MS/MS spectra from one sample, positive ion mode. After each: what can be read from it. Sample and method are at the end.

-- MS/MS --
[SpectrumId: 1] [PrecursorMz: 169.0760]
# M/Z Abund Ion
65.038 1
77.039 2
89.038 6 C7H5+ (C4H4N2 lost)
114.047 2
115.054 44 C9H7+ (C2H2N2 lost)
116.051 5
117.058 1
140.049 6 C10H6N+ (CH3N lost)
141.058 3
142.065 4 C10H8N+ (HCN lost)
169.076 100 precursor
Annotation: [M+H]+ of C11H8N2; best candidate, uncertain: Norharman, c1ccc2c(c1)[nH]c1cnccc12. Class: Indoles and derivatives. Estimated probability 0.57. Retention time: 457 s.
Structure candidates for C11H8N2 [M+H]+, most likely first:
  Norharman, c1ccc2c(c1)[nH]c1cnccc12: 0.57
  5-Carboline, c1ccc2c(c1)[nH]c1ccncc12: 0.05
  something else: 0.38

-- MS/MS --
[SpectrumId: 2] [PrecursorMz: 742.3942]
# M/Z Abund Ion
70.064 54 C4H8N+
72.080 19 C4H10N+
86.096 18 C5H12N+
98.060 4 C5H8NO+
102.055 4 C4H8NO2+
127.087 28 C6H11N2O+
155.082 65 C7H11N2O2+
156.085 4
169.133 12 C9H17N2O+
197.128 14 C10H17N2O2+
247.130 5
256.129 6 C11H18N3O4+
284.124 18
383.194 11 C17H27N4O6+
397.209 6 C18H29N4O6+
468.284 5
496.275 18
497.278 5
595.344 15
643.328 14 C28H47N6O11+ (C5H9NO lost)
644.334 4
742.395 100 precursor
Annotation: Ion formula probably C33H56N7O12+. A better scan would help confirm this. Estimated probability 0.68. Retention time: 458 s.
Structure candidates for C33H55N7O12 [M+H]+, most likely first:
  CCC(C)C(NC(=O)C(CCC(=O)O)NC(=O)CNC(=O)C1CCCN1C(=O)C(N)C(C)C)C(=O)NC(C(=O)NC(CCC(=O)O)C(=O)O)C(C)C: 0.27
  something else: 0.73

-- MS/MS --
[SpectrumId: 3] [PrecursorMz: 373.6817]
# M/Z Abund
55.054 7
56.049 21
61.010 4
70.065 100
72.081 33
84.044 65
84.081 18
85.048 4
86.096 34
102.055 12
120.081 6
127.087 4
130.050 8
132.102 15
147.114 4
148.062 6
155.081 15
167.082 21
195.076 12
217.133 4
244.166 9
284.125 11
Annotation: Low-mass fragments fit 167.082 C8H11N2O2+, 155.081 C7H11N2O2+, 132.102 C6H14NO2+, 130.050 C5H8NO3+, 120.081 C8H10N+, 102.055 C4H8NO2+, 86.096 C5H12N+, 84.081 C5H10N+, 84.044 C4H6NO+, 72.081 C4H10N+, 70.065 C4H8N+, 56.049 C3H6N+, 55.054 C4H7+. Often a marker: 86.096 (leucine or isoleucine immonium), 84.081 (lysine or pipecolate immonium), 84.044 (glutamate or glutamine fragment); isomers are possible. Retention time: 458 s.

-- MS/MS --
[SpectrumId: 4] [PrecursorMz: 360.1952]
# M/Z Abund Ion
56.049 6 C3H6N+
61.010 7 C2H5S+
70.065 72 C4H8N+
71.068 2
86.096 4
104.053 35 C4H10NS+
173.111 2
181.097 4
183.149 2
201.106 11 C9H17N2OS+
217.134 3
229.101 6 C10H17N2O2S+
229.155 100 C11H21N2O3+
230.158 13
263.139 8 C14H19N2O3+ (C2H11NOS lost)
360.196 3 precursor
Annotation: Ion C16H30N3O4S+, likely [M+H]+ of C16H29N3O4S; structure open. Class: Carboxylic acids and derivatives. Estimated probability 0.90. Retention time: 459 s.
Structure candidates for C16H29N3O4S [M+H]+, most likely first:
  Met-Pro-Leu, CSCCC(N)C(=O)N1CCCC1C(=O)NC(CC(C)C)C(=O)O: 0.20
  Met-Pro-Ile, CCC(C)C(NC(=O)C1CCCN1C(=O)C(N)CCSC)C(=O)O: 0.17
  something else: 0.63

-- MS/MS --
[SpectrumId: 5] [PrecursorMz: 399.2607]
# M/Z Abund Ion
70.065 100 C4H8N+
71.068 5
72.080 25 C4H10N+
84.081 3
86.096 9 C5H12N+
110.071 4
143.118 19 C7H15N2O+
171.113 4 C8H15N2O2+
183.149 6 C10H19N2O+
201.125 7
212.103 2
229.155 93 C11H21N2O3+
230.159 10
Annotation: Tentatively CCC(C)C(NC(=O)C1CCCN1C(=O)C(NC(=O)C(C)N)C(C)C)C(=O)O or a related isomer (C19H34N4O5, [M+H]+). Estimated probability 0.52. Retention time: 459 s.
Structure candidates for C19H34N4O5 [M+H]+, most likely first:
  CCC(C)C(NC(=O)C1CCCN1C(=O)C(NC(=O)C(C)N)C(C)C)C(=O)O: 0.36
  CC(C)CC(NC(=O)C1CCCN1C(=O)C(NC(=O)C(C)N)C(C)C)C(=O)O (in silico): 0.03
  something else: 0.61

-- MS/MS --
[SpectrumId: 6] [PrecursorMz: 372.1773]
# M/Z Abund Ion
55.054 10 C4H7+
56.049 12 C3H6N+
70.065 100 C4H8N+
72.080 78 C4H10N+
73.083 6
84.044 88 C4H6NO+
84.080 14 C5H10N+
86.096 60 C5H12N+
102.055 19 C4H8NO2+
120.081 6 C8H10N+
130.050 12 C5H8NO3+
132.102 37 C6H14NO2+
147.112 6 C6H15N2O2+
148.060 26 C5H10NO4+
155.082 12 C7H11N2O2+
167.082 27 C8H11N2O2+
195.077 17 C9H11N2O3+
197.128 7
213.088 12 C9H13N2O4+
217.135 8 C13H17N2O+
244.165 21 C11H22N3O3+
284.124 21 C12H18N3O5+ (C4H8O2 lost)
Annotation: Ion formula probably C16H26N3O7+. Estimated probability 0.51. Retention time: 459 s.

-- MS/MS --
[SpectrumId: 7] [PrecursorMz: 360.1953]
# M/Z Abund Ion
56.049 7 C3H6N+
61.010 9 C2H5S+
70.064 74 C4H8N+
71.068 3
86.096 4 C5H12N+
104.053 44 C4H10NS+
181.097 4 C9H13N2O2+
183.150 2
201.106 11 C9H17N2OS+
217.134 2
229.101 6 C10H17N2O2S+
229.155 100 C11H21N2O3+
230.158 12
263.139 6 C14H19N2O3+ (C2H11NOS lost)
Annotation: Ion C16H30N3O4S+, likely [M+H]+ of C16H29N3O4S; structure open. Class: Carboxylic acids and derivatives. Estimated probability 0.90. Retention time: 459 s.
Structure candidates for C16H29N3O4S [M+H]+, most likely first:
  Met-Pro-Leu, CSCCC(N)C(=O)N1CCCC1C(=O)NC(CC(C)C)C(=O)O: 0.20
  Met-Pro-Ile, CCC(C)C(NC(=O)C1CCCN1C(=O)C(N)CCSC)C(=O)O: 0.17
  something else: 0.63

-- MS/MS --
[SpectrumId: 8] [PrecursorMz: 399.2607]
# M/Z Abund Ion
70.064 100 C4H8N+
71.068 4
72.080 21 C4H10N+
86.096 4 C5H12N+
143.118 19 C7H15N2O+
171.112 3
183.150 4
201.124 3
229.155 86 C11H21N2O3+
230.159 8
Annotation: Tentatively CCC(C)C(NC(=O)C1CCCN1C(=O)C(NC(=O)C(C)N)C(C)C)C(=O)O or a related isomer (C19H34N4O5, [M+H]+). Estimated probability 0.52. Retention time: 459 s.
Structure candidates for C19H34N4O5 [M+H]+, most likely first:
  CCC(C)C(NC(=O)C1CCCN1C(=O)C(NC(=O)C(C)N)C(C)C)C(=O)O: 0.36
  CC(C)CC(NC(=O)C1CCCN1C(=O)C(NC(=O)C(C)N)C(C)C)C(=O)O (in silico): 0.03
  something else: 0.61

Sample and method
Organism or sample type: Pseudomonas aeruginosa
MS platform: timsTOF Pro
Sample metadata: strain: isolate F2166; time: grown to OD600 about 2; method: reversed-phase C18 LC-MS, ESI positive, timsTOF Pro; extract: methanol; medium: LB medium; material: bacterial cell pellet
Title: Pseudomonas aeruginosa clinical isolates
